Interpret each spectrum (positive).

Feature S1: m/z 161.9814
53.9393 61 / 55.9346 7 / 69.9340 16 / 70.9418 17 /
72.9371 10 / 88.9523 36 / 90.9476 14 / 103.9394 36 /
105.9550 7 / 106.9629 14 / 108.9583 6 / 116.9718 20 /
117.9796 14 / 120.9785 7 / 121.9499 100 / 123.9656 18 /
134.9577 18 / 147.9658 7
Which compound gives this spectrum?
Reads as inorganic or metal-containing ion. Elutes at 13.0 min. Collision energy 40.

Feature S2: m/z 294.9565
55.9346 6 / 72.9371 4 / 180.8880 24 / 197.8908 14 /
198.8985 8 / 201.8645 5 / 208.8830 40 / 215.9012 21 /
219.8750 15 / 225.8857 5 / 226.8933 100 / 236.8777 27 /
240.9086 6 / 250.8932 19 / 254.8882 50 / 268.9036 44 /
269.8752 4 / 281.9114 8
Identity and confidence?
Reads as inorganic or metal-containing ion. The spectrum may be mixed. Elutes at 12.9 min. Collision energy 40.

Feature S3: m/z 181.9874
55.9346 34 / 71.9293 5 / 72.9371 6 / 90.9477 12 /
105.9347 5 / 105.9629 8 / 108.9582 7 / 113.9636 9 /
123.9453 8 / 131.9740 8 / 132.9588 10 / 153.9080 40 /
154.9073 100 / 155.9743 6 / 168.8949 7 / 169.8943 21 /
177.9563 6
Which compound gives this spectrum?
Reads as inorganic or metal-containing ion. Elutes at 12.9 min. Collision energy 40.

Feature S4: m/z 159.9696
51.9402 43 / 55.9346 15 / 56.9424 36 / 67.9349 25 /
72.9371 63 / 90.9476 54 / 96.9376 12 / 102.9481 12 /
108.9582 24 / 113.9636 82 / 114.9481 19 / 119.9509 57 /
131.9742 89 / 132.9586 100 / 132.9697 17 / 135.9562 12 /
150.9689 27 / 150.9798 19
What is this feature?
Reads as inorganic or metal-containing ion. The spectrum may be mixed. Elutes at 12.9 min. Collision energy 40.

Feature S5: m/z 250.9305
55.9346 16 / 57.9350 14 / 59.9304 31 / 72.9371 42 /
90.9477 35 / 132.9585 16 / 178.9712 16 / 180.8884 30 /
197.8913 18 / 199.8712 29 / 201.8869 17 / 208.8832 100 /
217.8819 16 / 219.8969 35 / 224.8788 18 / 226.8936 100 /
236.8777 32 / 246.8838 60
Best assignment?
Reads as inorganic or metal-containing ion. Elutes at 12.9 min. Collision energy 40.

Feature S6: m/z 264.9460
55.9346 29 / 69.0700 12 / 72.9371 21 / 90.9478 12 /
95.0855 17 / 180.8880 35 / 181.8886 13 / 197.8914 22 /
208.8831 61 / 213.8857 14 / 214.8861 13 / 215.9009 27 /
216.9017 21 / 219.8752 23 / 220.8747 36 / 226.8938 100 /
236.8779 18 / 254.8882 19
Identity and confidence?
Reads as inorganic or metal-containing ion. The spectrum may be mixed. Elutes at 13.0 min. Collision energy 40.

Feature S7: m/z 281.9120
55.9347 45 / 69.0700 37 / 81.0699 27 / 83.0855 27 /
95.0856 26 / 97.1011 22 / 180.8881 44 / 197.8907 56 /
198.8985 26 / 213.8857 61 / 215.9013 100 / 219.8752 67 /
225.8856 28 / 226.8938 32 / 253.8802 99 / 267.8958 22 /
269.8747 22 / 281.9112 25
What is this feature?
Neutral losses: C2H4 to 253.8802. Fragments with one fitting formula: 81.0699 C6H9+, 69.0700 C5H9+. No confident formula. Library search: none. Elutes at 12.9 min. Collision energy 40.

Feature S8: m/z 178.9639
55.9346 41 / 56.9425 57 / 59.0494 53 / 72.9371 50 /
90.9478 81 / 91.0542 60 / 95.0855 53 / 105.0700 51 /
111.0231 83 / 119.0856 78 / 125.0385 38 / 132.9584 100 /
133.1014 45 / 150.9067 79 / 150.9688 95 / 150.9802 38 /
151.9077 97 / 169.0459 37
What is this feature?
Neutral losses: CO to 150.9688, CH2O2 to 132.9584. No confident formula. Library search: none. Elutes at 12.9 min. Collision energy 40.

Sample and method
Organism: Homo sapiens
MS platform: Thermo Q Exactive HF-X Orbitrap
Treatment: beta-glucan
Material: monocytes (cultured cells)
Method: reversed phase C18, positive mode
Sample: sample source: Cultured cells; chromatography: Reversed phase; ACQUITY UPLC BEH C18 (100 x 2.1mm,1.7um)
Title: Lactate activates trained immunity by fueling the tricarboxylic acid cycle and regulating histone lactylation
